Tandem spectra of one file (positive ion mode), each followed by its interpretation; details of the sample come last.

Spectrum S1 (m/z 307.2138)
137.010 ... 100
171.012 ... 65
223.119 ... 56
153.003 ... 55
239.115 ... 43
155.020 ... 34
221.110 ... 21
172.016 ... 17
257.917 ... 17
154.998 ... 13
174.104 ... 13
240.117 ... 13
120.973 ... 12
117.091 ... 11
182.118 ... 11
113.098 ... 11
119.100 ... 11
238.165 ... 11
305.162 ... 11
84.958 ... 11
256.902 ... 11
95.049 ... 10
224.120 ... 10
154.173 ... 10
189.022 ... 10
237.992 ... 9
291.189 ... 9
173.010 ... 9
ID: Small ions: 117.091 C6H13O2+, 95.049 C6H7O+. RT = 4.0 min

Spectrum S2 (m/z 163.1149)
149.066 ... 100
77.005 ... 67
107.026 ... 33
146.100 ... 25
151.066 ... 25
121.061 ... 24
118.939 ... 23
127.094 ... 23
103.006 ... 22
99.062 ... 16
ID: Best ion formula, uncertain: C8H19OS+. This scan alone may not settle the call. Some main peaks are unassigned, so the spectrum may be mixed. RT = 4.0 min

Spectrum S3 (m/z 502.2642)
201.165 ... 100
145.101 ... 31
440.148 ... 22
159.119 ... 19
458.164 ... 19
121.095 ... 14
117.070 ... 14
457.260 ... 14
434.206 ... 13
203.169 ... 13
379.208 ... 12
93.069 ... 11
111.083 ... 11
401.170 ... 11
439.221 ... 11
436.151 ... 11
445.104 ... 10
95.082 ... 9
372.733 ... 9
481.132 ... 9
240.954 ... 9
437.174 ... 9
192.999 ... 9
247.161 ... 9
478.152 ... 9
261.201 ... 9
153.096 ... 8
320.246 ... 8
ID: Small ions: 145.101 C11H13+, 117.070 C9H9+. RT = 5.6 min

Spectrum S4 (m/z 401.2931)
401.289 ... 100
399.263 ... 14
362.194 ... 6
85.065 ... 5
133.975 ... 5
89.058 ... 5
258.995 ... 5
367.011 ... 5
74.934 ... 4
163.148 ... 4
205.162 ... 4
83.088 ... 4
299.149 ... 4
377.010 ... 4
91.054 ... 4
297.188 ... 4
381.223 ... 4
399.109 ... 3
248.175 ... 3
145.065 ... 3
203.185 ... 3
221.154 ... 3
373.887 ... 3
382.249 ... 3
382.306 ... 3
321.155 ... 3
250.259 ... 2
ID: Small ions: 163.148 C12H19+, 91.054 C7H7+, 85.065 C5H9O+. Commonly read as 91.054 (benzyl or tropylium), though other structures fit. RT = 5.7 min

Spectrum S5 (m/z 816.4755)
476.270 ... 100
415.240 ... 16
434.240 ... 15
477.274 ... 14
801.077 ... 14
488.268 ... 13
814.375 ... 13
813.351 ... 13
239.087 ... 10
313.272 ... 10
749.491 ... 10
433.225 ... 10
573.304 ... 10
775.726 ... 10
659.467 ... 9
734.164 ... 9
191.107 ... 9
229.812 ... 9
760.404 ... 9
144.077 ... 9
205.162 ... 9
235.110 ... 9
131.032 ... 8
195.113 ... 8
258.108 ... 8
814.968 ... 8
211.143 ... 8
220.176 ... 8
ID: Best ion formula, uncertain: C41H70NO15+. This ion alone may not settle the call. RT = 5.8 min.
Peak formulas, by exact mass: m/z 191.107 C12H15O2+ | m/z 235.110 C17H15O+ | m/z 239.087 C19H11+ | m/z 313.272 C19H37O3+ | m/z 415.240 C32H31+ | m/z 433.225 C17H37O12+ | m/z 434.240 C20H36NO9+ | m/z 476.270 C19H42NO12+ | m/z 488.268 C20H42NO12+

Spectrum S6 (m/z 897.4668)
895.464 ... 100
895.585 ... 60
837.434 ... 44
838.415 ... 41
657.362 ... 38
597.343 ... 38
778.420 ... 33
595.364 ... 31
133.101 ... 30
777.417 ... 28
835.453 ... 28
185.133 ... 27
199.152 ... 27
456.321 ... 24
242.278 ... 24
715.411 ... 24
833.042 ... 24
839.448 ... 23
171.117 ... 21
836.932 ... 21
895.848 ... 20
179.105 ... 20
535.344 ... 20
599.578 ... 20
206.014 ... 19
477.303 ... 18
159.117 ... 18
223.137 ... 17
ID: Small ions: 171.117 C13H15+, 159.117 C12H15+, 133.101 C10H13+. RT = 6.7 min

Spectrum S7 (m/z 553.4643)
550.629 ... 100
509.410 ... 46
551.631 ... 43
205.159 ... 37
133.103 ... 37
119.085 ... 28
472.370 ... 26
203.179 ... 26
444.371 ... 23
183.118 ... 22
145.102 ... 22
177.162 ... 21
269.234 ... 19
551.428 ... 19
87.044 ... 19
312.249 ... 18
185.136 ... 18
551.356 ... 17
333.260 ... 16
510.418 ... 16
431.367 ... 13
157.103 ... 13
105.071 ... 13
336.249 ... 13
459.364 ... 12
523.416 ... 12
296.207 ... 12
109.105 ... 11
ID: Small ions: 145.102 C11H13+, 119.085 C9H11+, 105.071 C8H9+, 87.044 C4H7O2+. RT = 9.5 min

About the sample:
Sample origin: Homo sapiens
Acquired on: maXis
Study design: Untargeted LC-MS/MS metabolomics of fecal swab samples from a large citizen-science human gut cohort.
Clinical group: healthy
Extract: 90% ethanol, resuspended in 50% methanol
Material: feces
Project: AmericanGut3K dataset
Repository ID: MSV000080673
